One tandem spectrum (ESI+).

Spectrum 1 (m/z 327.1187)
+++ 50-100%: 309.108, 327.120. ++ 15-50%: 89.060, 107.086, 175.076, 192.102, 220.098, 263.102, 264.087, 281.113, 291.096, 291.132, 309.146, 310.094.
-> C14H19N2O7+; most likely C14H18N2O7 as [M+H]+. No structure assigned. Estimated probability 0.79. Elutes at 1.4 min.
Chance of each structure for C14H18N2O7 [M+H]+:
  Humilixanthin, O=C(O)C1=CC(=CC=NC(CCCO)C(=O)O)CC(C(=O)O)N1 7%
  NC(Cc1ccc(O)c(C(CC(N)C(=O)O)C(=O)O)c1)C(=O)O 5%
  none of these 88%
Peaks:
  89.060: C4H9O2+
  107.086: C8H11+
  175.076: C11H11O2+ loss of C3H8N2O5
  192.102: C11H14NO2+ loss of C3H5NO5
  220.098: C12H14NO3+ loss of C2H5NO4
  263.102: C13H15N2O4+ loss of CH2O2 + H2O
  264.087: C13H14NO5+ loss of CH5NO2
  281.113: C13H17N2O5+ loss of CH2O2
  309.108: C14H17N2O6+ loss of H2O
  327.120: C14H19N2O7+ precursor

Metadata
Source given for the study: environmental samples
Mass spectrometer: Q Exactive
This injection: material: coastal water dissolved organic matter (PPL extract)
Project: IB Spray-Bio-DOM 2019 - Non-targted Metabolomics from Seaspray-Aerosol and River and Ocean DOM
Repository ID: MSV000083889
